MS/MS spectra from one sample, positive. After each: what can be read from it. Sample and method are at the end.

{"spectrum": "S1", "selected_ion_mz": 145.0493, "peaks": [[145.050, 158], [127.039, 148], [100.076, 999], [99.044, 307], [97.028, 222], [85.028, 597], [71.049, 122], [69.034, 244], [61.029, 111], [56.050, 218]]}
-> Ion formula probably C6H9O4+. Estimated probability 0.86. It comes off at 1.6 min.
Peaks: 145.050: C6H9O4+ precursor | 127.039: C6H7O3+ (loss of H2O) | 99.044: C5H7O2+ (loss of CH2O2) | 97.028: C5H5O2+ (loss of CH4O2) | 85.028: C4H5O2+ (loss of C2H4O2) | 71.049: C4H7O+ (loss of C2H2O3) | 69.034: C4H5O+ (loss of C2H4O3) | 61.029: C2H5O2+ (loss of C4H4O2)

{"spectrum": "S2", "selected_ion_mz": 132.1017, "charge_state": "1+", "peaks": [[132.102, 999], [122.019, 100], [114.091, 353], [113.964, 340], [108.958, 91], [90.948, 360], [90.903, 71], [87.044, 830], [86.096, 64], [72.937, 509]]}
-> The ion is C6H14NO2+. A better scan would help confirm this. It comes off at 2.1 min.

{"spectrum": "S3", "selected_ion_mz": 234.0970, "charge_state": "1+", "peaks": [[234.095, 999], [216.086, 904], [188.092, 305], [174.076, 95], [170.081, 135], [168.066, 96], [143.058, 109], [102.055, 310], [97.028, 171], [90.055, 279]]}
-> Mass differences fit H2O to 216.086, CH2O2 to 188.092, CH2O2 + H2O to 170.081, C5H8O4 to 102.055. By mass alone: 174.076 C7H12NO4+, 170.081 C8H12NO3+, 168.066 C8H10NO3+, 102.055 C4H8NO2+, 97.028 C5H5O2+, 90.055 C3H8NO2+. It comes off at 1.6 min.

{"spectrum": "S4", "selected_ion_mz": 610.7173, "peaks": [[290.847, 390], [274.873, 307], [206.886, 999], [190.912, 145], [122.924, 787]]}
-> Reads as inorganic or metal-containing ion. Estimated probability 0.80. It comes off at 1.4 min.

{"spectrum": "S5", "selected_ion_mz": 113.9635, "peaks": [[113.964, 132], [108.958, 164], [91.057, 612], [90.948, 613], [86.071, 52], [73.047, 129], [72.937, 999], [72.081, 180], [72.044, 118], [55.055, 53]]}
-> Probably not a sample metabolite as such: iron adduct ion, FeC2H4NO+. Estimated probability 0.97. It comes off at 2.2 min.

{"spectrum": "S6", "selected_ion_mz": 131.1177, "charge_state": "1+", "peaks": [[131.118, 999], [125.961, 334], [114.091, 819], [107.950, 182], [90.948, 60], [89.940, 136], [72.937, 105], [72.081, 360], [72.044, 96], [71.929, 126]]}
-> Tentatively N-acetylputrescine, CC(=O)NCCCCN (C6H14N2O, [M+H]+). Class: Carboximidic acids and derivatives. Estimated probability 0.58. It comes off at 2.2 min.
Peaks: 131.118: C6H15N2O+ precursor | 114.091: C6H12NO+ (loss of NH3) | 72.081: C4H10N+ (loss of C2H5NO) | 72.044: C3H6NO+ (loss of C3H9N)
Chance of each structure for C6H14N2O [M+H]+: 58% N-acetylputrescine, CC(=O)NCCCCN | 42% something else

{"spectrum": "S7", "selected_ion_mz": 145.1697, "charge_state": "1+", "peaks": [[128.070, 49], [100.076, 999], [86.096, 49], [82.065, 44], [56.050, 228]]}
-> Ion formula probably C8H21N2+. Some main peaks are unassigned, so the spectrum may be mixed. It comes off at 1.5 min.

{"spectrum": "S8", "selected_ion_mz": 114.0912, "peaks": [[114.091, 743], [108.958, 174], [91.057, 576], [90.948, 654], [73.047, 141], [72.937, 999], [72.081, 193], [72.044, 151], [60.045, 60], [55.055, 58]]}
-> The ion is C6H12NO+. A better scan would help confirm this. Some main peaks are unassigned, so the spectrum may be mixed. It comes off at 2.1 min.

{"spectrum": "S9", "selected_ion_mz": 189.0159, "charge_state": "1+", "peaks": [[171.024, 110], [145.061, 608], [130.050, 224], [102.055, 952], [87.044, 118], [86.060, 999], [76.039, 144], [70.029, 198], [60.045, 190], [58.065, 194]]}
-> By mass alone: 70.029 C3H4NO+, 60.045 C2H6NO+. It comes off at 1.7 min.

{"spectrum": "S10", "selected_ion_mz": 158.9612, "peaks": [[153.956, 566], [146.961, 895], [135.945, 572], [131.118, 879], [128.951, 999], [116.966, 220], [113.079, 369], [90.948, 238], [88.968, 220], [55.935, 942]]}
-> Reads as inorganic or metal-containing ion. Estimated probability 0.80. It comes off at 2.2 min.

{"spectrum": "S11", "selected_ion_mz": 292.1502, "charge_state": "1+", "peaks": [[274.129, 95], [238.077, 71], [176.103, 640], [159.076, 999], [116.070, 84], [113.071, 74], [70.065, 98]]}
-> Tentative formulas, best first: C11H22N3O6+, score 0.48. By mass alone: 159.076 C6H11N2O3+, 116.070 C5H10NO2+, 113.071 C5H9N2O+, 70.065 C4H8N+. It comes off at 2.1 min.

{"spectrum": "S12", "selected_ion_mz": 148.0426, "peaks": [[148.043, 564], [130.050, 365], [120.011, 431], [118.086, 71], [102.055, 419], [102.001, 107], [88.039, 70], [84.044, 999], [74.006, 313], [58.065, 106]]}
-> Ion formula probably C5H10NO2S+. Estimated probability 0.83. It comes off at 1.7 min.
Peaks: 148.043: C5H10NO2S+ precursor | 120.011: C3H6NO2S+ (loss of C2H4) | 102.055: C4H8NO2+ (loss of CH2S) | 102.001: C3H4NOS+ (loss of C2H6O) | 88.039: C3H6NO2+ (loss of C2H4S) | 84.044: C4H6NO+ (loss of CH4OS) | 74.006: C2H4NS+ (loss of C3H6O2) | 58.065: C3H8N+ (loss of C2H2O2S)

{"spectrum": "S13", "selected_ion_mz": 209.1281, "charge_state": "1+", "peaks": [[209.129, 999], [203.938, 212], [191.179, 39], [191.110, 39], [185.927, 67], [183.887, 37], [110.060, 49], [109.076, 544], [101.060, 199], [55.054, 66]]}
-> Ion formula probably C11H17N2O2+. A better scan would help confirm this. Estimated probability 0.81. It comes off at 1.5 min.
Peaks: 209.129: C11H17N2O2+ precursor | 110.060: C6H8NO+ (loss of C5H9NO) | 109.076: C6H9N2+ | 101.060: C5H9O2+ | 55.054: C4H7+

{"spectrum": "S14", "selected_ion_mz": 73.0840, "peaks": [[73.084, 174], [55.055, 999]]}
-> The ion is C4H10N+. What was isolated is the M+1 isotope of that ion. Estimated probability 0.98. It comes off at 1.9 min.

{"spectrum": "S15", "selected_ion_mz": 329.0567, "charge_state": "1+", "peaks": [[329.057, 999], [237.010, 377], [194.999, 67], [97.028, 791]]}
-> Tentative formulas, best first: C17H14O5P+, score 0.53; C18H14ClO4+, score 0.20. The first would be C17H13O5P as [M+H]+. By mass alone: 97.028 C5H5O2+. It comes off at 2.2 min.

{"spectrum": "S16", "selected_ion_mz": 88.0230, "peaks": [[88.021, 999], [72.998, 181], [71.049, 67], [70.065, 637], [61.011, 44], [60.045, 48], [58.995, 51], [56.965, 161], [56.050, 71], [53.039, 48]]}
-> By mass alone: 56.050 C3H6N+. It comes off at 1.9 min.

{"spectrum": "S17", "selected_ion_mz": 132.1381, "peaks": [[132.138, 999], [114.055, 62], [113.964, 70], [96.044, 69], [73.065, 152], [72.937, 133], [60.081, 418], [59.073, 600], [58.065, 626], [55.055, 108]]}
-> Ion C7H18NO+, likely [M]+ of C7H18NO; structure open. Class: Organonitrogen compounds. Estimated probability 0.71. It comes off at 1.9 min.
Peaks: 132.138: C7H18NO+ precursor | 73.065: C4H9O+ (loss of C3H9N) | 60.081: C3H10N+ (loss of C4H8O) | 58.065: C3H8N+ (loss of C4H10O) | 55.055: C4H7+ (loss of C3H11NO)
Chance of each structure for C7H18NO [M]+: 39% 2-hydroxybutyl(trimethyl)azanium, CCC(O)C[N+](C)(C)C | 3% 3-hydroxybutyl(trimethyl)azanium, CC(O)CC[N+](C)(C)C | 58% something else

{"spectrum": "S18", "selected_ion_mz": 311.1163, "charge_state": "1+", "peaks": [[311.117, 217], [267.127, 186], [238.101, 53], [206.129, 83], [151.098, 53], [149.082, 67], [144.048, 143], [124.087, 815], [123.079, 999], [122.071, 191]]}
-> Ion formula probably C11H20NO9+. What was isolated is the M+1 isotope of that ion. It comes off at 1.7 min.

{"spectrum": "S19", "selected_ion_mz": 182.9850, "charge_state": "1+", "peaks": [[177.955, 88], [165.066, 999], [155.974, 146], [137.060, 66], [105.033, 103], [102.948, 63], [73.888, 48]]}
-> Mass differences fit HCN to 155.974. It comes off at 2.0 min.

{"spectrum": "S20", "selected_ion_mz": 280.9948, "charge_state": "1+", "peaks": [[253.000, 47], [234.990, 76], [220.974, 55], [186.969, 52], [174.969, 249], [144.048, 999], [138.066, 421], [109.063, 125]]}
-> Reads as inorganic or metal-containing ion. A better scan would help confirm this. Estimated probability 0.78. It comes off at 1.6 min.

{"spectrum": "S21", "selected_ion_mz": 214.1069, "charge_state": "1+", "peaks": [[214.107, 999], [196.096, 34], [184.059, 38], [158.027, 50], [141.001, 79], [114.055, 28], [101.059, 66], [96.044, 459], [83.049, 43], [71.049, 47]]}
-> Ion C10H16NO4+, likely [M+H]+ of C10H15NO4; structure open. Estimated probability 0.72. It comes off at 2.1 min.
Peaks: 214.107: C10H16NO4+ precursor | 196.096: C10H14NO3+ (loss of H2O) | 184.059: C8H10NO4+ (loss of C2H6) | 114.055: C5H8NO2+ | 101.059: C5H9O2+ | 96.044: C5H6NO+ | 83.049: C5H7O+ | 71.049: C4H7O+

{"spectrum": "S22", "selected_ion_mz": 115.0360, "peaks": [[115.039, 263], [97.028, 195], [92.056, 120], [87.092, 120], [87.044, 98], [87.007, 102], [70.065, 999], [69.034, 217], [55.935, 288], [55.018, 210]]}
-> No annotation. It comes off at 1.7 min.

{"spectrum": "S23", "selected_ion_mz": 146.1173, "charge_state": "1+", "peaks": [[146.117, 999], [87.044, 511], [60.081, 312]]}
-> Tentatively Deoxycarnitine, C[N+](C)(C)CCCC(=O)O (C7H16NO2, [M]+). Estimated probability 0.67. It comes off at 1.8 min.
Peaks: 146.117: C7H16NO2+ precursor | 87.044: C4H7O2+ (loss of C3H9N) | 60.081: C3H10N+ (loss of C4H6O2)
Chance of each structure for C7H16NO2 [M]+: 67% Deoxycarnitine, C[N+](C)(C)CCCC(=O)O | 16% Acetylcholine, CC(=O)OCC[N+](C)(C)C | 17% something else

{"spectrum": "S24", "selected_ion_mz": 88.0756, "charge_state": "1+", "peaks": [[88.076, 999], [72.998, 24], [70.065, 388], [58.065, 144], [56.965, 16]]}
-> The ion is C4H10NO+. A better scan would help confirm this. Estimated probability 0.98. It comes off at 1.6 min.
Peaks: 88.076: C4H10NO+ precursor | 70.065: C4H8N+ (loss of H2O) | 58.065: C3H8N+ (loss of CH2O)

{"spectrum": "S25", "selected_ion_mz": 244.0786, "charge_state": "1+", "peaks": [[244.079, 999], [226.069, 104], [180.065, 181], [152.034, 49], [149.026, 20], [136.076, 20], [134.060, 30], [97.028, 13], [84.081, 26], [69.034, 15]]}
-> The ion is C8H15NNaO6+. This ion alone may not settle the call. It comes off at 1.8 min.

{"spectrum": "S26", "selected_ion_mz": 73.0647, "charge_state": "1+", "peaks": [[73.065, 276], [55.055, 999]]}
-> Ion C4H9O+, likely [M+H]+ of C4H8O; structure open. Class: Organooxygen compounds. Estimated probability 0.95. It comes off at 1.8 min.
Peaks: 73.065: C4H9O+ precursor | 55.055: C4H7+ (loss of H2O)
Chance of each structure for C4H8O [M+H]+: 29% Butanone, CCC(C)=O | 11% 2-methylpropanal, CC(C)C=O | 60% something else

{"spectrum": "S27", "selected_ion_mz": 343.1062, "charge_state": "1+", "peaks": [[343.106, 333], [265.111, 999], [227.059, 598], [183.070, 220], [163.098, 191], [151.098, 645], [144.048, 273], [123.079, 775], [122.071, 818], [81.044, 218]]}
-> Tentative formulas, best first: C13H19N4O5S+, score 0.41. By mass alone: 163.098 C8H11N4+, 151.098 C7H11N4+, 122.071 C6H8N3+, 81.044 C4H5N2+. It comes off at 1.7 min.

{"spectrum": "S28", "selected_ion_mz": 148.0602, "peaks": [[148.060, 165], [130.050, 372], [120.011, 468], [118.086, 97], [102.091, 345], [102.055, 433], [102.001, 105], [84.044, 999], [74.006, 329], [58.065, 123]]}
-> Likely glutamic acid, NC(CCC(=O)O)C(=O)O (C5H9NO4, [M+H]+). Class: Carboxylic acids and derivatives. Estimated probability 0.79. It comes off at 1.7 min.
Peaks: 148.060: C5H10NO4+ precursor | 130.050: C5H8NO3+ (loss of H2O) | 102.055: C4H8NO2+ (loss of CH2O2) | 84.044: C4H6NO+ (loss of CH2O2 + H2O) | 58.065: C3H8N+ (loss of C2H2O4)
Chance of each structure for C5H9NO4 [M+H]+: 79% glutamic acid, NC(CCC(=O)O)C(=O)O | 21% something else

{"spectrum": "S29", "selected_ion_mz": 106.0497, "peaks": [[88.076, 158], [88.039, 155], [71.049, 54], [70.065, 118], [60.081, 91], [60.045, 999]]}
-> Likely SERINE, NC(CO)C(=O)O (C3H7NO3, [M+H]+). Class: Carboxylic acids and derivatives. Estimated probability 0.84. It comes off at 1.5 min.
Peaks: 88.039: C3H6NO2+ (loss of H2O) | 60.045: C2H6NO+ (loss of CH2O2)
Chance of each structure for C3H7NO3 [M+H]+: 84% SERINE, NC(CO)C(=O)O | 16% something else

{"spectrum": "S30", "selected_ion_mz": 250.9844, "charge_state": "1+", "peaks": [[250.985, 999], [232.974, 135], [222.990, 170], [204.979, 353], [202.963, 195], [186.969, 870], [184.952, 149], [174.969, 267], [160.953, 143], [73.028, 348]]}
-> Probably not a sample metabolite as such: iron adduct ion, FeC6H11O7+. Estimated probability 0.84. It comes off at 1.7 min.

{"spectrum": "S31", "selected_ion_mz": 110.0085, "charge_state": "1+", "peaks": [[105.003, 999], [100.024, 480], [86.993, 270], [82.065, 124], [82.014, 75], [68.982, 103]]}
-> Probably not a sample metabolite as such: magnesium adduct ion, MgC3H4NO2+. Estimated probability 0.96. It comes off at 2.0 min.

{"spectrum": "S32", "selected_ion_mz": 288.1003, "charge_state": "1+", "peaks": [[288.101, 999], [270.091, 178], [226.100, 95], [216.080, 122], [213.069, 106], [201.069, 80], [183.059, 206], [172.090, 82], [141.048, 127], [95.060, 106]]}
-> Tentative formulas, best first: C11H18N3O4S+, score 0.80. The first would be C11H17N3O4S as [M+H]+. Assuming C11H18N3O4S+: assigned ions: 270.091 C11H16N3O3S+, 226.100 C10H16N3OS+, 216.080 C8H14N3O2S+, 213.069 C9H13N2O2S+, 201.069 C8H13N2O2S+, 183.059 C8H11N2OS+, 172.090 C7H14N3S+, 141.048 C6H9N2S+, 95.060 C5H7N2+. Mass differences fit H2O to 270.091, C2H5NO2 to 213.069. It comes off at 1.9 min.

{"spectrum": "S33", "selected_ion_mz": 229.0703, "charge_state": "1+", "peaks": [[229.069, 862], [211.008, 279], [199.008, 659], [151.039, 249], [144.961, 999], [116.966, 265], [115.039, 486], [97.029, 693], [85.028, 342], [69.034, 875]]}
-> Ion formula probably C10H13O6+. Estimated probability 0.90. It comes off at 1.7 min.
Peaks: 229.069: C10H13O6+ precursor | 151.039: C8H7O3+ (loss of C2H6O3) | 115.039: C5H7O3+ | 97.029: C5H5O2+ | 85.028: C4H5O2+ | 69.034: C4H5O+

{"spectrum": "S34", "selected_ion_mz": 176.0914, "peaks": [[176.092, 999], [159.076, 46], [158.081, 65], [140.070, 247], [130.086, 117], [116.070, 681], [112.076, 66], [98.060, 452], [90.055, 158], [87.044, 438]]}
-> Tentatively Spermidic acid, O=C(O)CCCNCCC(=O)O (C7H13NO4, [M+H]+). Class: Carboxylic acids and derivatives. Estimated probability 0.70. It comes off at 2.0 min.
Peaks: 176.092: C7H14NO4+ precursor | 158.081: C7H12NO3+ (loss of H2O) | 140.070: C7H10NO2+ (loss of 2 H2O) | 130.086: C6H12NO2+ (loss of CH2O2) | 116.070: C5H10NO2+ (loss of C2H4O2) | 112.076: C6H10NO+ (loss of CH2O2 + H2O) | 98.060: C5H8NO+ (loss of C2H6O3) | 90.055: C3H8NO2+ (loss of C4H6O2) | 87.044: C4H7O2+ (loss of C3H7NO2)
Chance of each structure for C7H13NO4 [M+H]+: 70% Spermidic acid, O=C(O)CCCNCCC(=O)O | 30% something else

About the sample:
Organism: Homo sapiens
Sample: extract: lyophilized; treatment: omnivore diet; material: stool; method: LC-MS/MS positive, data-dependent MS2 setting IE0
Title: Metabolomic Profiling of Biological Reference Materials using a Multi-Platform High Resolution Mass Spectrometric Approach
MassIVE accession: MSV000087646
